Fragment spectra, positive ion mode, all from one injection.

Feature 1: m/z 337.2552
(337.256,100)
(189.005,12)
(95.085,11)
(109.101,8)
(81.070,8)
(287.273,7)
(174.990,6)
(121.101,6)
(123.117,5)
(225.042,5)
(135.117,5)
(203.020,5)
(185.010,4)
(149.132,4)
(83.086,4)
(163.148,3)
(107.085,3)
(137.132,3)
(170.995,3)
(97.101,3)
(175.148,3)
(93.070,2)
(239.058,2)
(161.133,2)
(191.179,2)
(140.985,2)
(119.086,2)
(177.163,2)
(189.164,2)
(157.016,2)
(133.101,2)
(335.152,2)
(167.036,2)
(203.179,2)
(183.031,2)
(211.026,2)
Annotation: Low-mass fragments fit 163.148 C12H19+, 161.133 C12H17+, 149.132 C11H17+, 137.132 C10H17+, 135.117 C10H15+, 133.101 C10H13+, 123.117 C9H15+, 121.101 C9H13+, 119.086 C9H11+, 109.101 C8H13+, 107.085 C8H11+, 97.101 C7H13+, 95.085 C7H11+, 93.070 C7H9+, 83.086 C6H11+, 81.070 C6H9+. Retention 6.4 min.

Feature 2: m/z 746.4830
(259.169,100) "C17H23O2+"
(487.196,22)
(321.133,21) "C17H21O6+"
(543.258,20)
(599.321,20)
(163.112,20) "C11H15O+"
(377.196,18) "C21H29O6+"
(267.122,17) "C14H19O5+"
(173.081,16) "C8H13O4+"
(395.206,15) "C21H31O7+"
(339.144,12) "C17H23O7+"
(149.060,12) "C9H9O2+"
(323.185,11) "C18H27O5+"
(219.174,11) "C15H23O+"
(203.107,10) "C13H15O2+"
(107.049,10) "C7H7O+"
(83.049,10) "C5H7O+"
(527.299,9) "C31H43O7+"
(415.175,9) "C23H27O7+"
(471.238,7) "C27H35O7+"
(505.206,4)
(205.122,4)
(201.091,2)
Annotation: Ion C42H68NO10+, likely [M+NH4]+ of C42H64O10; structure open. Class: Benzene and substituted derivatives. Confidence 0.88. Retention 6.4 min.
Ranked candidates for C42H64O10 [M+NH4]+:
- CC(C)(C)c1cc(CCC(=O)OCC(CO)(COC(=O)CCO)COC(=O)CCc2cc(C(C)(C)C)c(O)c(C(C)(C)C)c2)cc(C(C)(C)C)c1O (in silico): 0.06
- CC(C)(C)c1cc(CCC(=O)OCC(CO)(COCCC(=O)O)COC(=O)CCc2cc(C(C)(C)C)c(O)c(C(C)(C)C)c2)cc(C(C)(C)C)c1O (in silico): 0.06
- none of these: 0.88

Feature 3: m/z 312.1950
(312.195,100) "C20H26NO2+ precursor"
(271.282,30)
(83.085,23) "C6H11+"
(87.044,12) "C4H7O2+"
(97.101,11) "C7H13+"
(109.101,10) "C8H13+"
(95.085,10) "C7H11+"
(270.150,9)
(84.089,4)
(270.280,4)
(294.185,3) "C20H24NO+"
(98.105,3)
(177.160,3)
(284.204,3)
(81.070,3) "C6H9+"
Annotation: Ion formula C20H26NO2+; adduct and structure open. Confidence 0.94. Retention 6.4 min.

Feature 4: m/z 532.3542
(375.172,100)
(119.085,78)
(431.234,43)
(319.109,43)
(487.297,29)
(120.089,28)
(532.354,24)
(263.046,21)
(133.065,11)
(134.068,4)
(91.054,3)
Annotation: Neutral losses: C2H7N to 487.297. Low-mass fragments fit 119.085 C9H11+. Retention 6.4 min.

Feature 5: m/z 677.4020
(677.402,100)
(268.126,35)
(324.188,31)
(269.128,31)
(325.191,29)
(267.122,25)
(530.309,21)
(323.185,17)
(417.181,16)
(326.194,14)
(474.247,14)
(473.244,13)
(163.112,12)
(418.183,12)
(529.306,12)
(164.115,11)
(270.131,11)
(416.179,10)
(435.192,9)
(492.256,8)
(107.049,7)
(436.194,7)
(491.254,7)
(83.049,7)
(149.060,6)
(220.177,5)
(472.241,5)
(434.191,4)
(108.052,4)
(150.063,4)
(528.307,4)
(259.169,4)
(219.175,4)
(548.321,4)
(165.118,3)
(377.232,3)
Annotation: Low-mass fragments fit 163.112 C11H15O+, 107.049 C7H7O+, 83.049 C5H7O+. Retention 6.4 min.

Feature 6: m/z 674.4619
(267.122,100) "C14H19O5+"
(323.185,93) "C18H27O5+"
(415.175,40)
(527.300,35)
(471.237,32)
(163.112,26) "C11H15O+"
(433.185,24) "C23H29O8+"
(489.248,16) "C27H37O8+"
(219.174,13) "C15H23O+ (*Cc1cc(C(C)(C)C)c(O)c(C(C)(C)C)c1)"
(107.049,13) "C7H7O+ hydroxybenzyl"
(149.060,11) "C9H9O2+"
(83.049,10) "C5H7O+"
(161.081,6) "C7H13O4+"
(545.310,5) "C31H45O8+"
(101.060,5) "C5H9O2+"
(379.248,4) "C22H35O5+"
(583.363,3)
(159.080,3)
(205.122,2)
Annotation: Likely CC(C)(C)c1cc(CCC(=O)OCC(CO)(CO)COC(=O)CCc2cc(C(C)(C)C)c(O)c(C(C)(C)C)c2)cc(C(C)(C)C)c1O (C39H60O8, [M+NH4]+). Class: Benzene and substituted derivatives. Confidence 0.77. Retention 6.5 min.
Ranked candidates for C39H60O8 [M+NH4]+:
- CC(C)(C)c1cc(CCC(=O)OCC(CO)(CO)COC(=O)CCc2cc(C(C)(C)C)c(O)c(C(C)(C)C)c2)cc(C(C)(C)C)c1O: 0.77
- none of these: 0.23

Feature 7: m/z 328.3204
(311.294,100) "C20H39O2+"
(328.321,95) "C20H42NO2+ precursor"
(95.085,25) "C7H11+"
(310.310,24) "C20H40NO+"
(109.101,14) "C8H13+"
(85.101,14) "C6H13+"
(81.070,13) "C6H9+"
(83.086,12) "C6H11+"
(97.101,11) "C7H13+"
(123.117,9) "C9H15+"
(111.117,4) "C8H15+"
(137.132,3)
(267.268,2)
Annotation: [M+H]+ of C20H41NO2; probably NAE 18:0, CCCCCCCCCCCCCCCCCC(=O)NCCO or a near isomer. Class: Organonitrogen compounds. Confidence 0.82. Retention 6.5 min.
Ranked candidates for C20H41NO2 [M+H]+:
- NAE 18:0, CCCCCCCCCCCCCCCCCC(=O)NCCO: 0.82
- none of these: 0.18

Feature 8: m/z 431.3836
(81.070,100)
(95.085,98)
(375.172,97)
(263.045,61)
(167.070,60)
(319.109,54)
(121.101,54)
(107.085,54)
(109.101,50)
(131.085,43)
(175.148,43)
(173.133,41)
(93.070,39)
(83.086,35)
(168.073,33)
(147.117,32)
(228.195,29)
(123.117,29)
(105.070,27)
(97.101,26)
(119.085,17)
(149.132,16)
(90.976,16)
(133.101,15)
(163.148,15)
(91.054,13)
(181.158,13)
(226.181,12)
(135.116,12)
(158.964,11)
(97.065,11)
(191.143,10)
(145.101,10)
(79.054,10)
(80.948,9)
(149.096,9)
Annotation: Low-mass fragments fit 173.133 C13H17+, 163.148 C12H19+, 149.132 C11H17+, 149.096 C10H13O+, 147.117 C11H15+, 145.101 C11H13+, 135.116 C10H15+, 133.101 C10H13+, 131.085 C10H11+, 123.117 C9H15+, 121.101 C9H13+, 119.085 C9H11+, 109.101 C8H13+, 107.085 C8H11+, 105.070 C8H9+, 97.101 C7H13+, 97.065 C6H9O+, 95.085 C7H11+, 93.070 C7H9+, 91.054 C7H7+, 83.086 C6H11+, 81.070 C6H9+, 79.054 C6H7+. Retention 6.6 min.

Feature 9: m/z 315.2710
(315.271,100) "C19H39OS+ precursor"
(83.086,12) "C6H11+"
(97.101,10) "C7H13+"
(87.026,5) "C4H7S+"
(81.070,5) "C6H9+"
(109.101,4) "C8H13+"
(85.101,4) "C6H13+"
(95.085,4) "C7H11+"
(111.117,4) "C8H15+"
(77.006,4) "C2H5OS+"
(297.261,2) "C19H37S+"
(101.042,2) "C5H9S+"
(203.147,2) "C11H23OS+"
(119.052,2) "C5H11OS+"
(149.060,2)
(217.162,2) "C12H25OS+"
(91.021,1) "C3H7OS+"
(105.037,1) "C4H9OS+"
(133.068,1) "C6H13OS+"
(123.117,1) "C9H15+"
(175.114,1) "C9H19OS+"
(80.948,1)
(115.058,1) "C6H11S+"
(199.150,1)
(161.099,1) "C8H17OS+"
(157.104,1) "C9H17S+"
(189.131,1) "C10H21OS+"
(245.192,1)
Annotation: Ion C19H39OS+, likely [M+H]+ of C19H38OS; structure open. Confidence 0.77. Retention 6.6 min.

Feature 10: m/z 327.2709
(327.271,100) "C20H39OS+ precursor"
(95.085,14) "C7H11+"
(109.101,12) "C8H13+"
(81.070,11) "C6H9+"
(97.101,10) "C7H13+"
(83.086,10) "C6H11+"
(123.117,7) "C9H15+"
(111.117,6) "C8H15+"
(77.006,3) "C2H5OS+"
(137.132,3) "C10H17+"
(91.021,2) "C3H7OS+"
(277.288,2) "C20H37+"
(125.132,2) "C9H17+"
(85.101,2) "C6H13+"
(87.026,2) "C4H7S+"
(93.070,2) "C7H9+"
(151.148,2) "C11H19+"
(203.146,2) "C11H23OS+"
(189.131,2) "C10H21OS+"
(121.101,2) "C9H13+"
(135.117,1) "C10H15+"
(280.847,1)
(107.085,1) "C8H11+"
(80.948,1)
(101.042,1) "C5H9S+"
(149.133,1) "C11H17+"
(133.068,1) "C6H13OS+"
(105.037,1) "C4H9OS+"
(309.260,1) "C20H37S+"
(119.052,1) "C5H11OS+"
(147.083,1) "C7H15OS+"
(91.913,1)
(193.195,1) "C14H25+"
(165.164,1)
Annotation: Best ion formula, uncertain: C20H39OS+. Confidence 0.59. Retention 6.7 min.

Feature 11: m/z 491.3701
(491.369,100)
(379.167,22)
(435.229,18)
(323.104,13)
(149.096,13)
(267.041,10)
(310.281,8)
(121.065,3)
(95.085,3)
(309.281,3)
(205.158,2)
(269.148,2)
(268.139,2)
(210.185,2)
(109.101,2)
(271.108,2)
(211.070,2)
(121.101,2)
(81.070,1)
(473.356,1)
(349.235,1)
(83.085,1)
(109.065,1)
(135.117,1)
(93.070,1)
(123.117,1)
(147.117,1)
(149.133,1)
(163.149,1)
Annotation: Best ion formula, uncertain: C28H52NaO5+. A better scan would help confirm this. Retention 6.7 min.

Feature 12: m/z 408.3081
(250.178,100) "C13H25NNaO2+"
(81.019,92) "CH5O4+"
(363.273,45)
(94.026,43) "C3H5NNaO+"
(236.163,32)
(81.070,29) "C6H9+"
(95.085,28) "C7H11+"
(178.120,26) "C9H17NNaO+"
(266.172,22) "C13H25NNaO3+"
(109.101,22) "C8H13+"
(390.342,21)
(206.151,20) "C11H21NNaO+"
(164.105,20) "C8H15NNaO+"
(123.117,20) "C9H15+"
(150.089,18) "C7H13NNaO+"
(373.309,18)
(113.008,11)
(136.073,10) "C6H11NNaO+"
(83.086,9) "C6H11+"
(107.085,8) "C8H11+"
(135.117,7) "C10H15+"
(108.042,7) "C4H7NNaO+"
(122.058,7) "C5H9NNaO+"
(149.133,7) "C11H17+"
(121.101,7) "C9H13+"
(355.301,6)
(408.306,6) "C22H43NNaO4+ precursor"
(124.120,6)
(285.269,6)
(248.162,6) "C13H23NNaO2+"
(105.070,5) "C8H9+"
(96.088,5)
(93.070,5) "C7H9+"
(147.115,5)
(151.148,5) "C11H19+"
(159.116,5) "C12H15+"
Annotation: Ion C22H43NNaO4+, likely [M+Na]+ of C22H43NO4; structure open. This ion alone may not settle the call. Confidence 0.76. Retention 6.7 min.

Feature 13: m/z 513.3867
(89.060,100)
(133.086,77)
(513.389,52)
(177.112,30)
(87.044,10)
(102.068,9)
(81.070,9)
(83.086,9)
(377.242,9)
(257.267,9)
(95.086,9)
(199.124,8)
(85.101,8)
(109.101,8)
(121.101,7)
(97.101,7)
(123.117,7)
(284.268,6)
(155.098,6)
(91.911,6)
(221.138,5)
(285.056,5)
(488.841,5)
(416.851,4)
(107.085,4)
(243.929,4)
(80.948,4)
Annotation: Low-mass fragments fit 133.086 C6H13O3+, 123.117 C9H15+, 121.101 C9H13+, 109.101 C8H13+, 97.101 C7H13+, 95.086 C7H11+, 89.060 C4H9O2+, 87.044 C4H7O2+, 85.101 C6H13+, 83.086 C6H11+, 81.070 C6H9+. Possible markers: 133.086 (polyethylene glycol unit), 89.060 (polyethylene glycol unit). Retention 6.7 min.

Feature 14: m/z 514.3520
(205.122,100) "C13H17O2+"
(149.060,80) "C9H9O2+"
(107.049,43) "C7H7O+"
(219.174,42) "C15H23O+"
(514.354,12) "C31H48NO5+ precursor"
(163.112,12) "C11H15O+"
(329.138,11) "C19H21O5+"
(89.060,8)
(90.977,8)
(261.184,4)
(133.086,4)
(95.086,4)
(109.101,2)
(385.201,2)
(113.060,2)
(327.742,2)
(181.085,2)
(364.867,2)
Annotation: Ion C31H48NO5+, likely [M+NH4]+ of C31H44O5; structure open. Confidence 0.88. Retention 6.8 min.
Ranked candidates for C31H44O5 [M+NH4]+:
- Cc1cc(CCC(=O)O)cc(C(C)(C)C)c1OC(=O)CCc1cc(C(C)(C)C)c(O)c(C(C)(C)C)c1: 0.15
- none of these: 0.85

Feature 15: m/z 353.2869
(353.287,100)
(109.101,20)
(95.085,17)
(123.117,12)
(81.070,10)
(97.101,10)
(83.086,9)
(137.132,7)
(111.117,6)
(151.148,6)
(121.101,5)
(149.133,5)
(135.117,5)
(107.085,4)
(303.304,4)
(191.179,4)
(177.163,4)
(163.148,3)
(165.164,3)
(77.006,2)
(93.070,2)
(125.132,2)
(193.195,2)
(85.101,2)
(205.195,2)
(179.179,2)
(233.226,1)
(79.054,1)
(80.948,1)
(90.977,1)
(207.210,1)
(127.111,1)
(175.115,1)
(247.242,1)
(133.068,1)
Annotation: Formula candidates: C22H41OS+ (score 0.50, explains 100%). If C22H41OS+: peaks explained: 303.304 C22H39+, 233.226 C17H29+, 207.210 C15H27+, 205.195 C15H25+, 193.195 C14H25+, 191.179 C14H23+, 179.179 C13H23+, 177.163 C13H21+, 165.164 C12H21+, 163.148 C12H19+, 151.148 C11H19+, 149.133 C11H17+, 137.132 C10H17+, 135.117 C10H15+, 125.132 C9H17+, 123.117 C9H15+, 121.101 C9H13+, 111.117 C8H15+, 109.101 C8H13+, 107.085 C8H11+, 97.101 C7H13+, 95.085 C7H11+, 93.070 C7H9+, 85.101 C6H13+, 83.086 C6H11+, 81.070 C6H9+, 79.054 C6H7+, 77.006 C2H5OS+. Retention 6.8 min.

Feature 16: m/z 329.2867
(329.287,100) "C20H41OS+ precursor"
(97.101,12) "C7H13+"
(83.086,11) "C6H11+"
(85.101,6) "C6H13+"
(111.117,4) "C8H15+"
(95.085,4) "C7H11+"
(77.006,4) "C2H5OS+"
(81.070,4) "C6H9+"
(87.026,3) "C4H7S+"
(109.101,3) "C8H13+"
(175.115,2) "C9H19OS+"
(203.147,2) "C11H23OS+"
(133.068,2) "C6H13OS+"
(101.042,2) "C5H9S+"
(91.021,1) "C3H7OS+"
(105.037,1) "C4H9OS+"
(189.131,1) "C10H21OS+"
(115.058,1) "C6H11S+"
(119.053,1) "C5H11OS+"
(147.084,1) "C7H15OS+"
(231.178,1) "C13H27OS+"
(125.132,1) "C9H17+"
(123.117,1) "C9H15+"
(217.163,1) "C12H25OS+"
(311.274,1)
(161.099,1) "C8H17OS+"
(184.889,1)
(133.101,1)
(171.120,1) "C10H19S+"
Annotation: Ion C20H41OS+, likely [M+H]+ of C20H40OS; structure open. Confidence 0.75. Retention 6.8 min.

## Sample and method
Organism or sample type: Homo sapiens
MS platform: Q Exactive
Preparation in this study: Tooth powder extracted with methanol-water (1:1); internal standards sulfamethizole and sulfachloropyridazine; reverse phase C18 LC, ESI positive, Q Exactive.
Material: tooth powder
Clinical group: no disease reported
Extract: methanol-water (1:1)
Method: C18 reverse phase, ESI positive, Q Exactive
Study: phase2 1000 teeth
MassIVE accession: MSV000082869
